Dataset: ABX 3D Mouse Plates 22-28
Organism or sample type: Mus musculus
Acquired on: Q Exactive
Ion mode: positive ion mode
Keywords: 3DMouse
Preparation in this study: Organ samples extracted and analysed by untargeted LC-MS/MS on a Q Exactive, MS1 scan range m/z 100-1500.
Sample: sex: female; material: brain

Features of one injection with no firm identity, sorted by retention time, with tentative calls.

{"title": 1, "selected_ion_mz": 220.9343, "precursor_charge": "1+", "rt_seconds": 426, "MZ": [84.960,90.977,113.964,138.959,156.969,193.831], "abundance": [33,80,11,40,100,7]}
Likely inorganic or metal-containing ion. Confidence 0.80.

{"title": 2, "selected_ion_mz": 171.1490, "precursor_charge": "1+", "rt_seconds": 433, "MZ": [55.055,63.921,72.045,72.937,83.086,88.953,89.071,89.906,89.940,91.893,116.972,125.962,128.950,130.966,139.988,147.969,148.977,171.149], "abundance": [4,2,65,5,14,14,83,2,4,3,18,4,4,13,3,4,40,100], "assignment": ["C4H7+","","C3H6NO+","","C6H11+","","C3H9N2O+","","","","","","","","","","","C9H19N2O+ precursor"]}
[M+H]+ of C9H18N2O; best candidate, uncertain: 3-Cyclohexyl-1,1-dimethylurea, CN(C)C(=O)NC1CCCCC1. Confidence 0.58.
Possible structures for C9H18N2O [M+H]+ (probability): 3-Cyclohexyl-1,1-dimethylurea, CN(C)C(=O)NC1CCCCC1 (0.58); other (0.42)

{"title": 3, "selected_ion_mz": 790.5882, "precursor_charge": "1+", "rt_seconds": 433, "MZ": [77.990,87.044,89.060,98.101,133.086,174.019,177.112,186.176,452.041,473.284], "abundance": [5,11,100,5,56,7,10,6,7,6], "assignment": ["","C4H7O2+","C4H9O2+","","C6H13O3+","","C8H17O4+","","",""]}
Tentative composition C39H84NO14+. Confidence 0.58.
Possible structures for C39H80O14 [M+NH4]+ (probability): CCCCCCCCCCCCCOCCOCCOCCOCCOCCOCCOCCOCCOCCOCCOCCOCCOCCO (0.47); other (0.53)

{"title": 4, "selected_ion_mz": 746.5610, "precursor_charge": "1+", "rt_seconds": 434, "MZ": [87.044,89.060,103.938,133.086,134.089,143.087,177.113,184.073,197.002,415.327,501.854,529.979], "abundance": [12,100,2,65,2,2,16,6,3,3,3,3], "assignment": ["C4H7O2+","C4H9O2+","","C6H13O3+","","","C8H17O4+","","","","",""]}
C37H80NO13+; most likely C37H76O13 as [M+NH4]+. No structure assigned. Likely class: Organooxygen compounds. Confidence 0.88.
Possible structures for C37H76O13 [M+NH4]+ (probability): CCCCCCCCCCCCCOCCOCCOCCOCCOCCOCCOCCOCCOCCOCCOCCOCCO (0.46); CC(C)CCCCCCCCCCOCCOCCOCCOCCOCCOCCOCCOCCOCCOCCOCCOCCO (0.04); other (0.50)

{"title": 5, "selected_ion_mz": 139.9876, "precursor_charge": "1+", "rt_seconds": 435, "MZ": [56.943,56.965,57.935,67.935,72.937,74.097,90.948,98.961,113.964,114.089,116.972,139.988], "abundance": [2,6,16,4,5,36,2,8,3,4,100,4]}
Likely inorganic or metal-containing ion. Confidence 0.80.

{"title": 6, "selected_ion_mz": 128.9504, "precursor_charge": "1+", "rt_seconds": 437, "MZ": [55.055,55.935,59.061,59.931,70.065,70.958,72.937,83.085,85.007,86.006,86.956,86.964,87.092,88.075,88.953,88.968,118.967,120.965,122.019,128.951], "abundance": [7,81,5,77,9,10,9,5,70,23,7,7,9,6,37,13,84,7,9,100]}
Likely inorganic or metal-containing ion. Confidence 0.80.

{"title": 7, "selected_ion_mz": 702.5352, "precursor_charge": "1+", "rt_seconds": 437, "MZ": [87.044,89.060,133.086,177.112,184.073,221.138,503.304], "abundance": [8,100,66,17,12,2,4], "assignment": ["C4H7O2+","C4H9O2+","C6H13O3+","C8H17O4+","C9H12O4+•","","C22H47O12+"]}
C35H76NO12+; most likely C35H72O12 as [M+NH4]+. No structure assigned. Likely class: Organooxygen compounds. Confidence 0.85.
Possible structures for C35H72O12 [M+NH4]+ (probability): CCCCCCCCCCCCCOCCOCCOCCOCCOCCOCCOCCOCCOCCOCCOCCO (0.46); CC(C)CCCCCCCCCCOCCOCCOCCOCCOCCOCCOCCOCCOCCOCCOCCO (0.04); other (0.50)

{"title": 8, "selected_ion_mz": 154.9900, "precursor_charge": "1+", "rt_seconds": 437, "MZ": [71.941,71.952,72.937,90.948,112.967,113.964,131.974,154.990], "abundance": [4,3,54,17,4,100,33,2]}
Likely inorganic or metal-containing ion. Confidence 0.80.

{"title": 9, "selected_ion_mz": 658.5085, "precursor_charge": "1+", "rt_seconds": 438, "MZ": [87.044,89.060,131.070,133.086,134.089,177.112,221.138,459.280], "abundance": [7,100,2,60,2,19,3,9], "assignment": ["C4H7O2+","C4H9O2+","","C6H13O3+","","C8H17O4+","","C20H43O11+"]}
C33H72NO11+; most likely C33H68O11 as [M+NH4]+. No structure assigned. Likely class: Organooxygen compounds. Confidence 0.78.
Possible structures for C33H68O11 [M+NH4]+ (probability): C13-Alcohol-10-ethoxylate, CCCCCCCCCCCCCOCCOCCOCCOCCOCCOCCOCCOCCOCCOCCO (0.23); CCCCCCCCCCCC(C)OCCOCCOCCOCCOCCOCCOCCOCCOCCOCCO (0.20); CC(C)CCCCCCCCCCOCCOCCOCCOCCOCCOCCOCCOCCOCCOCCO (0.05); other (0.52)

{"title": 10, "selected_ion_mz": 194.1171, "precursor_charge": "1+", "rt_seconds": 440, "MZ": [58.066,71.952,107.049,111.968,112.966,135.044,136.047,148.977,194.117], "abundance": [16,1,3,2,3,55,2,1,100], "assignment": ["C3H8N+","","C7H7O+","","","C8H7O2+","","","C11H16NO2+ precursor"]}
[M]+ of C11H16NO2; best candidate, uncertain: (4-carboxyphenyl)methyl-trimethylazanium, C[N+](C)(C)Cc1ccc(C(=O)O)cc1. Confidence 0.57.
Possible structures for C11H16NO2 [M]+ (probability): (4-carboxyphenyl)methyl-trimethylazanium, C[N+](C)(C)Cc1ccc(C(=O)O)cc1 (0.57); (3-carboxyphenyl)methyl-trimethylazanium, C[N+](C)(C)Cc1cccc(C(=O)O)c1 (0.06); other (0.37)

{"title": 11, "selected_ion_mz": 175.1479, "precursor_charge": "1+", "rt_seconds": 440, "MZ": [54.913,67.054,81.070,91.054,93.069,95.086,105.070,110.936,119.085,130.032,132.081,133.101,133.929,147.117,151.940,169.950,175.148], "abundance": [6,7,13,39,12,10,24,6,50,7,25,54,29,14,100,8,94], "assignment": ["","C5H7+","C6H9+","C7H7+","C7H9+","C7H11+","C8H9+","","C9H11+","","","C10H13+","","C11H15+","","","C13H19+ precursor"]}
Ion formula C13H19+; adduct and structure open. Confidence 1.00.

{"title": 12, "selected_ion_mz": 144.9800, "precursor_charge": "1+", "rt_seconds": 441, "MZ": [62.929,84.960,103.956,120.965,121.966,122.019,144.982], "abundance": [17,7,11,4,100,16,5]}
Likely inorganic or metal-containing ion. Confidence 0.80.

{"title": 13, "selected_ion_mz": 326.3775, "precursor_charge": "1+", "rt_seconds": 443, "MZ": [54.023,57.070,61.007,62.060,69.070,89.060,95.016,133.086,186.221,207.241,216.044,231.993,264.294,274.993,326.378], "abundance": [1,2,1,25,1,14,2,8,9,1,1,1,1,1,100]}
Tentative composition C22H48N+.

{"title": 14, "selected_ion_mz": 438.3780, "precursor_charge": "1+", "rt_seconds": 444, "MZ": [71.086,89.060,133.086,134.089,151.096,177.112,195.122,239.149,240.152], "abundance": [2,100,62,2,6,10,4,61,4], "assignment": ["","","","","C6H15O4+","","C8H19O5+","C10H23O6+",""]}
C23H52NO6+; most likely C23H48O6 as [M+NH4]+. No structure assigned. Likely class: Organooxygen compounds. Confidence 0.89.
Possible structures for C23H48O6 [M+NH4]+ (probability): 2-[2-[2-[2-(2-tridecoxyethoxy)ethoxy]ethoxy]ethoxy]ethanol, CCCCCCCCCCCCCOCCOCCOCCOCCOCCO (0.20); CCCCCCCCCCCC(C)OCCOCCOCCOCCOCCO (in silico) (0.11); other (0.69)

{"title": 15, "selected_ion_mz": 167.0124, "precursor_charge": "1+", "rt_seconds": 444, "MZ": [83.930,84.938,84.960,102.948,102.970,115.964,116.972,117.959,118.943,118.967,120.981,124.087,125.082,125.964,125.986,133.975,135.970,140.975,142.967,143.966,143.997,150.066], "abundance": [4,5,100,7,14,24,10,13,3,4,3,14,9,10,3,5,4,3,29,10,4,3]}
Likely inorganic or metal-containing ion. Confidence 0.80.
